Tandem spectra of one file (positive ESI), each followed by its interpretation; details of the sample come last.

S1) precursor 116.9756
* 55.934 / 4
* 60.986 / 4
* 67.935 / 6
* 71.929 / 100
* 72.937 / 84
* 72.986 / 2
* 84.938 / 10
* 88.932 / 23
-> Likely inorganic or metal-containing ion.

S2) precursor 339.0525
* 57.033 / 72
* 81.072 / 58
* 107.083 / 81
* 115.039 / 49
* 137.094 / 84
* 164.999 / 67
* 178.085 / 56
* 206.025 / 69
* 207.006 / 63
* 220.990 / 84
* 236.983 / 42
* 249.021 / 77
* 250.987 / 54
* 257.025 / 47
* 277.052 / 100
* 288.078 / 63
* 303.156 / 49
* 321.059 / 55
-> Low-mass fragments fit 115.039 C5H7O3+, 57.033 C3H5O+. No formula scored well. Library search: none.

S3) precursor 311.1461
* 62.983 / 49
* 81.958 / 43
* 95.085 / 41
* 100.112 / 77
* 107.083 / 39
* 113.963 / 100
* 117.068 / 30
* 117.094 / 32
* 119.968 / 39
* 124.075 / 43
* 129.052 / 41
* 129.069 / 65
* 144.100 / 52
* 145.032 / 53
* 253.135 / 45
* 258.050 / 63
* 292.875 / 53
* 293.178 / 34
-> Low-mass fragments fit 129.069 C10H9+, 124.075 C7H10NO+. No formula scored well. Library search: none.

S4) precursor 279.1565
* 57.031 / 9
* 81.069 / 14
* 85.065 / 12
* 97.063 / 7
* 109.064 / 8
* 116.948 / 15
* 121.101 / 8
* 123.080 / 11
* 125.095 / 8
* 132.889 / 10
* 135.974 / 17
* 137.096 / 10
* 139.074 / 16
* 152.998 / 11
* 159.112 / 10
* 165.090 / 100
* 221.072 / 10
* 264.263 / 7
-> Low-mass fragments fit 159.112 C7H15N2O2+, 137.096 C9H13O+, 121.101 C9H13+, 109.064 C7H9O+. No formula scored well. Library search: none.

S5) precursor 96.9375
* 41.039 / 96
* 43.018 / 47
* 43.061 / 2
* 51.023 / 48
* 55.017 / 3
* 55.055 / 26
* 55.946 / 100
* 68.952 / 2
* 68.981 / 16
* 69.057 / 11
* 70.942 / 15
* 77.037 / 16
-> No formula scored well. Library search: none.

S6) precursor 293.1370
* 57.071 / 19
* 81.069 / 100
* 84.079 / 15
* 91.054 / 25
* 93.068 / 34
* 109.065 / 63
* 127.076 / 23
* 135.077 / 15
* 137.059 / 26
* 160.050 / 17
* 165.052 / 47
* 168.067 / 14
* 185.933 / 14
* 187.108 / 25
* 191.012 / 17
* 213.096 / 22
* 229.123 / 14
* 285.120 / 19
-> Low-mass fragments fit 160.050 C8H6N3O+, 109.065 C7H9O+, 91.054 C7H7+, 81.069 C6H9+. No formula scored well. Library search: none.

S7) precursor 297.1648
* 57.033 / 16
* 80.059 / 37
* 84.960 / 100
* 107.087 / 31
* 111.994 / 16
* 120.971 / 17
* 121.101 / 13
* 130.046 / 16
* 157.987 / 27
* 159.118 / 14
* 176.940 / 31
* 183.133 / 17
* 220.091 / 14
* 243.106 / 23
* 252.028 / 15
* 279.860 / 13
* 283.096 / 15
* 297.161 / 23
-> Low-mass fragments fit 121.101 C9H13+, 57.033 C3H5O+. No formula scored well. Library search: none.

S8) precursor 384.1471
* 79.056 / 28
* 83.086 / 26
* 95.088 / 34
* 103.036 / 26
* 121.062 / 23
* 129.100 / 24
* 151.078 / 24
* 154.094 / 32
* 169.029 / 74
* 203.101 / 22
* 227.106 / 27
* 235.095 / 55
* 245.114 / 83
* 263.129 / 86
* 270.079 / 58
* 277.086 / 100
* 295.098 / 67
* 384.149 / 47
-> Tentative composition C18H26NO6S+. This scan alone may not settle the call.

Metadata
Source: Homo sapiens
Acquired on: 6545 Q-TOF LC/MS
Title: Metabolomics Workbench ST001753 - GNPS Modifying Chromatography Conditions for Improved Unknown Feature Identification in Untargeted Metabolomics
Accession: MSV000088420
